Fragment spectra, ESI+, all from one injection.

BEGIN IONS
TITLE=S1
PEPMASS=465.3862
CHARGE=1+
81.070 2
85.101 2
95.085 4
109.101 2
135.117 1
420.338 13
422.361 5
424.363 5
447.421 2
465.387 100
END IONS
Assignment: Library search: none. No confident formula. Low-mass fragments fit 135.117 C10H15+, 109.101 C8H13+, 95.085 C7H11+, 85.101 C6H13+, 81.070 C6H9+. tR 393 s.

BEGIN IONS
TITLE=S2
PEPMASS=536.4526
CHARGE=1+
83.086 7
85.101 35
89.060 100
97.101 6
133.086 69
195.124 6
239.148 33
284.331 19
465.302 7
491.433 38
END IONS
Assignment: Likely formula C29H58O7 ([M+NH4]+, ion C29H62NO7+). Likely class: Carboxylic acids and derivatives. Estimated probability 0.87. tR 381 s.
Peak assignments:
83.086 C6H11+
85.101 C6H13+
97.101 C7H13+
195.124 C8H19O5+
239.148 C10H23O6+
284.331 C19H42N+
491.433 C28H59O6+ (CH3NO lost)

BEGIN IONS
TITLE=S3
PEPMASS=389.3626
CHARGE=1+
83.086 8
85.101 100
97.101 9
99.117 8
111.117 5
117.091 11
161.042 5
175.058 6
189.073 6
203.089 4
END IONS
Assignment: Likely formula C23H48O4 ([M+H]+, ion C23H49O4+). Estimated probability 0.89. tR 369 s.
Peak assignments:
83.086 C6H11+
85.101 C6H13+
97.101 C7H13+
99.117 C7H15+
111.117 C8H15+
117.091 C6H13O2+
Chance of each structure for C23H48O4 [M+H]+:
CCCCCCCCCCCCCCOCC(C)OCC(C)OCC(C)O (0.06)
2-[2-(2-heptadecoxyethoxy)ethoxy]ethanol, CCCCCCCCCCCCCCCCCOCCOCCOCCO (0.04)
something else (0.90)

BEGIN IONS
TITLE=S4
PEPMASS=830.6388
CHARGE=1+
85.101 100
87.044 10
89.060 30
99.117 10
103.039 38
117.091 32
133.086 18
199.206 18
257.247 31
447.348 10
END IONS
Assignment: Ion formula probably C46H88NO11+. This scan alone may not settle the call. Estimated probability 0.64. tR 367 s.
Peak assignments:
85.101 C6H13+
87.044 C4H7O2+
99.117 C7H15+
103.039 C4H7O3+
117.091 C6H13O2+
199.206 C13H27O+
257.247 C16H33O2+
447.348 C28H47O4+

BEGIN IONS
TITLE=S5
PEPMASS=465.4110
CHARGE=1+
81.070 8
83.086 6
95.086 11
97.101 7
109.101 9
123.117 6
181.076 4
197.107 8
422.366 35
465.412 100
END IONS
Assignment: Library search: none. No confident formula. Low-mass fragments fit 123.117 C9H15+, 109.101 C8H13+, 97.101 C7H13+, 95.086 C7H11+, 83.086 C6H11+, 81.070 C6H9+. tR 445 s.

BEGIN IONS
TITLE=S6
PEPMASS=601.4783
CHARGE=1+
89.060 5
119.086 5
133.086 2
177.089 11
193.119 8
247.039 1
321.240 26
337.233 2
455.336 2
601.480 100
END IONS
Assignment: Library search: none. No confident formula. Low-mass fragments fit 119.086 C9H11+, 89.060 C4H9O2+. tR 386 s.

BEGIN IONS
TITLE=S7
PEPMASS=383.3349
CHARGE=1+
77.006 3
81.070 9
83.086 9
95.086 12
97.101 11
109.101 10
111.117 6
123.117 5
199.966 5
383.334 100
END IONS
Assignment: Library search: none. Candidate ion formulas, none certain: C24H47OS+, score 0.42. Low-mass fragments fit 123.117 C9H15+, 111.117 C8H15+, 109.101 C8H13+, 97.101 C7H13+, 95.086 C7H11+, 83.086 C6H11+, 81.070 C6H9+. tR 385 s.

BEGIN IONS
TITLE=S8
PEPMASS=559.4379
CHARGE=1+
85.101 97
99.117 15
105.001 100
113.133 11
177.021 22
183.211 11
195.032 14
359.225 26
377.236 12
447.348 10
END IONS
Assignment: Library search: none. No confident formula. Low-mass fragments fit 113.133 C8H17+, 99.117 C7H15+, 85.101 C6H13+. tR 399 s.

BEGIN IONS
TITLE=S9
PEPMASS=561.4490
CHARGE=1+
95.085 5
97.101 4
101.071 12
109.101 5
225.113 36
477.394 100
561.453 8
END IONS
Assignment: Ion formula probably C33H62NaO5+. tR 446 s.
Peak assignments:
95.085 C7H11+
97.101 C7H13+
109.101 C8H13+
225.113 C12H17O4+
561.453 C33H62NaO5+ (precursor)

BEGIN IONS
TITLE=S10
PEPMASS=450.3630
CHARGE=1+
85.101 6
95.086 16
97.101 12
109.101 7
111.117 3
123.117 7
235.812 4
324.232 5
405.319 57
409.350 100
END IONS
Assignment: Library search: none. No confident formula. Low-mass fragments fit 123.117 C9H15+, 109.101 C8H13+, 97.101 C7H13+, 95.086 C7H11+, 85.101 C6H13+. tR 392 s.

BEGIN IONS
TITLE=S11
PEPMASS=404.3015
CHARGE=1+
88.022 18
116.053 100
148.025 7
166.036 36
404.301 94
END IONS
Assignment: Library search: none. Candidate ion formulas, none certain: C22H46NOS2+, score 0.37. tR 400 s.

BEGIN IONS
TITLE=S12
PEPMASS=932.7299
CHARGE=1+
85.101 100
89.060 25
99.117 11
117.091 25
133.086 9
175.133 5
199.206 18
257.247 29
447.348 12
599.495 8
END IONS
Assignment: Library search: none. No confident formula. Low-mass fragments fit 99.117 C7H15+, 89.060 C4H9O2+, 85.101 C6H13+. tR 375 s.

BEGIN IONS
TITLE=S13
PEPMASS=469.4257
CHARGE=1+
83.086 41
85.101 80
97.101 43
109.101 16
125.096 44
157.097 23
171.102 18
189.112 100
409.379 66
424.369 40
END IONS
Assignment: Ion formula probably C29H57O4+. Estimated probability 0.58. tR 418 s.
Peak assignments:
83.086 C6H11+
85.101 C6H13+
97.101 C7H13+
109.101 C8H13+
125.096 C8H13O+
171.102 C9H15O3+
189.112 C9H17O4+
Chance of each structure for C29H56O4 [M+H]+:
didecyl nonanedioate, CCCCCCCCCCOC(=O)CCCCCCCC(=O)OCCCCCCCCCC (0.14)
something else (0.86)

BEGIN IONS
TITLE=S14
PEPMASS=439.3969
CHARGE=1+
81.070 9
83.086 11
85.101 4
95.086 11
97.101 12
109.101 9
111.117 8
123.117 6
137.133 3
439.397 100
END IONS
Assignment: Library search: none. Candidate ion formulas, none certain: C28H55OS+, score 0.61. The first would be C28H54OS as [M+H]+. Assuming C28H55OS+: fragments: 137.133 C10H17+, 123.117 C9H15+, 111.117 C8H15+, 109.101 C8H13+, 97.101 C7H13+, 95.086 C7H11+, 85.101 C6H13+, 83.086 C6H11+, 81.070 C6H9+. tR 441 s.

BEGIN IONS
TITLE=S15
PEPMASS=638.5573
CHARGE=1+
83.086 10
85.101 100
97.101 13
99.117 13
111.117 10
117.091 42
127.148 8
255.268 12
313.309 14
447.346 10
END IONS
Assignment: Likely formula C35H72O8 ([M+NH4]+, ion C35H76NO8+). Estimated probability 0.82. tR 409 s.
Peak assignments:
83.086 C6H11+
85.101 C6H13+
97.101 C7H13+
99.117 C7H15+
111.117 C8H15+
117.091 C6H13O2+
127.148 C9H19+
255.268 C17H35O+
313.309 C20H41O2+
Chance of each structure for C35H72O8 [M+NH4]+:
CCCCCCCCCCCCCCOCC(C)OCC(C)OCC(C)OCC(C)OCC(C)OCC(C)OCC(C)O (in silico) (0.18)
something else (0.82)

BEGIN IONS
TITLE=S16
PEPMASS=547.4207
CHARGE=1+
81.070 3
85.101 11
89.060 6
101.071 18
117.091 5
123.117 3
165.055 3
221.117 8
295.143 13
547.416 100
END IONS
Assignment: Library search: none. No confident formula. Low-mass fragments fit 123.117 C9H15+, 117.091 C6H13O2+, 101.071 C4H9N2O+, 89.060 C4H9O2+, 85.101 C6H13+, 81.070 C6H9+. tR 435 s.

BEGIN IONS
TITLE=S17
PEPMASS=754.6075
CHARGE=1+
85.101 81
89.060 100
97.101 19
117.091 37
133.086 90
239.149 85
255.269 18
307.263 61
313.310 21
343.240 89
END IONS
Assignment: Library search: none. No confident formula. Low-mass fragments fit 97.101 C7H13+, 89.060 C4H9O2+, 85.101 C6H13+. tR 433 s.

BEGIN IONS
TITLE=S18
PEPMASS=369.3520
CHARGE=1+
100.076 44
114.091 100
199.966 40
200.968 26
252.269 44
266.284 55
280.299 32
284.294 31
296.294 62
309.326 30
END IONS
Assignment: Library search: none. No confident formula. tR 380 s.

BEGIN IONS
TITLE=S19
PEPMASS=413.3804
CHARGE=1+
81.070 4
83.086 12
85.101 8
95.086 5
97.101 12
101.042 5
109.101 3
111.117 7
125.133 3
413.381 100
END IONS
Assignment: Ion formula probably C26H53OS+. Estimated probability 0.84. tR 399 s.
Peak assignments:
81.070 C6H9+
83.086 C6H11+
85.101 C6H13+
95.086 C7H11+
97.101 C7H13+
101.042 C5H9S+
109.101 C8H13+
111.117 C8H15+
125.133 C9H17+
413.381 C26H53OS+ (precursor)

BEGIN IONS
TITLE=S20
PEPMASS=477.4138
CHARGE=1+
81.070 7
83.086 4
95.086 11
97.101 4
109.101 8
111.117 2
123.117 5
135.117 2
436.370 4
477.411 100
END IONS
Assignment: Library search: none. Candidate ion formulas, none certain: C27H57O6+, score 0.41. Low-mass fragments fit 135.117 C10H15+, 123.117 C9H15+, 111.117 C8H15+, 109.101 C8H13+, 97.101 C7H13+, 95.086 C7H11+, 83.086 C6H11+, 81.070 C6H9+. tR 451 s.

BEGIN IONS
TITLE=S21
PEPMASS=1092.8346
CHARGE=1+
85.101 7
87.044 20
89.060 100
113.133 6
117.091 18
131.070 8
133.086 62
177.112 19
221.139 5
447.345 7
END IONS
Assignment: Ion formula probably C67H115NO8P+. Estimated probability 0.51. tR 390 s.
Peak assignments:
85.101 C6H13+
87.044 C4H7O2+
113.133 C8H17+
117.091 C6H13O2+
131.070 C6H11O3+
447.345 C28H47O4+

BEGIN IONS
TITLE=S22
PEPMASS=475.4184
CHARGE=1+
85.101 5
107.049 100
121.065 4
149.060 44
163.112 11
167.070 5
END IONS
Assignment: Tentatively octadecyl 3-(3-tert-butyl-4-hydroxyphenyl)propanoate, CCCCCCCCCCCCCCCCCCOC(=O)CCc1ccc(O)c(C(C)(C)C)c1 or a related isomer (C31H54O3, [M+H]+). Likely class: Fatty Acyls. Estimated probability 0.52. tR 407 s.
Peak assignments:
85.101 C6H13+
107.049 C7H7O+
149.060 C9H9O2+
163.112 C11H15O+
167.070 C9H11O3+
Chance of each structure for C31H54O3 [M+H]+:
octadecyl 3-(3-tert-butyl-4-hydroxyphenyl)propanoate, CCCCCCCCCCCCCCCCCCOC(=O)CCc1ccc(O)c(C(C)(C)C)c1 (0.41)
tetradecyl 3-(3,5-ditert-butyl-4-hydroxyphenyl)propanoate, CCCCCCCCCCCCCCOC(=O)CCc1cc(C(C)(C)C)c(O)c(C(C)(C)C)c1 (0.04)
something else (0.55)

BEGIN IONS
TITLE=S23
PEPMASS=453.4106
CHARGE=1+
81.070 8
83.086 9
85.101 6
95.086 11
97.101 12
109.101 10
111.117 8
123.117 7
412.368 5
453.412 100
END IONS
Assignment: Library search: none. Candidate ion formulas, none certain: C32H53O+, score 0.64. Assuming C32H53O+: fragment formulas: 123.117 C9H15+, 111.117 C8H15+, 109.101 C8H13+, 97.101 C7H13+, 95.086 C7H11+, 85.101 C6H13+, 83.086 C6H11+, 81.070 C6H9+. tR 433 s.

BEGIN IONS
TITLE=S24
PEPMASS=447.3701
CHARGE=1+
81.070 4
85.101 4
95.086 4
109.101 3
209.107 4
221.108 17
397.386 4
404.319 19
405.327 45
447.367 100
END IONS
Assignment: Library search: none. No confident formula. Low-mass fragments fit 109.101 C8H13+, 95.086 C7H11+, 85.101 C6H13+, 81.070 C6H9+. tR 450 s.

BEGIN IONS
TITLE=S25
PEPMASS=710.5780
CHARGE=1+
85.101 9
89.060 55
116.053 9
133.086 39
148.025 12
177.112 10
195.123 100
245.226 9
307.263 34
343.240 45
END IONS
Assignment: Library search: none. No confident formula. Low-mass fragments fit 89.060 C4H9O2+, 85.101 C6H13+. tR 436 s.

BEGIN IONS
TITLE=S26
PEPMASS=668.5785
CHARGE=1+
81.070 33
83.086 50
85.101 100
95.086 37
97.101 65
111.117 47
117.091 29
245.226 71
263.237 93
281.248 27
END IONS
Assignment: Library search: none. No confident formula. Low-mass fragments fit 111.117 C8H15+, 97.101 C7H13+, 95.086 C7H11+, 85.101 C6H13+, 83.086 C6H11+, 81.070 C6H9+. tR 394 s.

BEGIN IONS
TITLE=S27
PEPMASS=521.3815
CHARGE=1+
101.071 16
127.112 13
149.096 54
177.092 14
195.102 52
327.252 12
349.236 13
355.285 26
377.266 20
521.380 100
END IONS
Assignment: Likely formula C29H54O6 ([M+Na]+, ion C29H54NaO6+). Likely class: Glycerolipids. This scan alone may not settle the call. Estimated probability 0.91. tR 396 s.
Peak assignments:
127.112 C8H15O+
149.096 C10H13O+
177.092 C11H13O2+
195.102 C11H15O3+
349.236 C19H34NaO4+
355.285 C21H39O4+
377.266 C21H38NaO4+
521.380 C29H54NaO6+ (precursor)

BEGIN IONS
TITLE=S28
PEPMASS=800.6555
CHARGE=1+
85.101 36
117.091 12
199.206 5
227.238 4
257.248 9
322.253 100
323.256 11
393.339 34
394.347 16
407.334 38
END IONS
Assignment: Ion formula probably C46H91NO7P+. Estimated probability 0.51. tR 381 s.
Peak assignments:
85.101 C6H13+
117.091 C6H13O2+
199.206 C13H27O+
227.238 C15H31O+
257.248 C16H33O2+
322.253 C23H32N+
393.339 C28H43N+•
394.347 C28H44N+

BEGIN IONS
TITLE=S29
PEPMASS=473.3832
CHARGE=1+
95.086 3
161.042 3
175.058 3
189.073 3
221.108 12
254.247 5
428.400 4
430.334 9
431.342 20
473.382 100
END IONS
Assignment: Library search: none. No confident formula. Low-mass fragments fit 95.086 C7H11+. tR 448 s.

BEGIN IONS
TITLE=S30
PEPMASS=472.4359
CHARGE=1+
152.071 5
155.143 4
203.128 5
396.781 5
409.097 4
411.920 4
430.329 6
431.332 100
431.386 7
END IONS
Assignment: Composition C28H58NO4+; not identified further. This scan alone may not settle the call. Some main peaks are unassigned, so the spectrum may be mixed. tR 391 s.

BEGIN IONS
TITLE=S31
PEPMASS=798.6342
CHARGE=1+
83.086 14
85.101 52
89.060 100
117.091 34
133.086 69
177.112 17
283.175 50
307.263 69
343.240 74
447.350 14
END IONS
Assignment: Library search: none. No confident formula. Low-mass fragments fit 89.060 C4H9O2+, 85.101 C6H13+, 83.086 C6H11+. tR 428 s.

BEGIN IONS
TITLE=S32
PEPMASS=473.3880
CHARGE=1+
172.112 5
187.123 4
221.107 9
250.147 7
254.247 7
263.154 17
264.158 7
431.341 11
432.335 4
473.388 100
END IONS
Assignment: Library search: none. No confident formula. Precursor loses C3H6 to 431.341. Low-mass fragments fit 172.112 C12H14N+. tR 401 s.

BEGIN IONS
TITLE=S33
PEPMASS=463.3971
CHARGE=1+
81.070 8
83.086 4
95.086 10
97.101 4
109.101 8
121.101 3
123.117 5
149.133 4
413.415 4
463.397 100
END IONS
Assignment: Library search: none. Candidate ion formulas, none certain: C30H55OS+, score 0.41. Low-mass fragments fit 149.133 C11H17+, 123.117 C9H15+, 121.101 C9H13+, 109.101 C8H13+, 97.101 C7H13+, 95.086 C7H11+, 83.086 C6H11+, 81.070 C6H9+. tR 455 s.

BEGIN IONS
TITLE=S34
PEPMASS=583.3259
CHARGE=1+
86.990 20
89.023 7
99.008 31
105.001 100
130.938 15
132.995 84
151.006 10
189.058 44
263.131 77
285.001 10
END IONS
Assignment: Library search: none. No confident formula. Low-mass fragments fit 99.008 C4H3O3+, 89.023 C3H5O3+. tR 402 s.

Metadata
Organism or sample type: Amycolatopsis
Mass spectrometer: Q-Exactive
Preparation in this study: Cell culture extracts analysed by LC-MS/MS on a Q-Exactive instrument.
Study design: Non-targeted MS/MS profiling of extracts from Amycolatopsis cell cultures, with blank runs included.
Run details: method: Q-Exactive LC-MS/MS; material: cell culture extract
Data set: Amycolatopsis Extracts
Keywords: Amycolatopsis, LC-MS/MS, extracts
MassIVE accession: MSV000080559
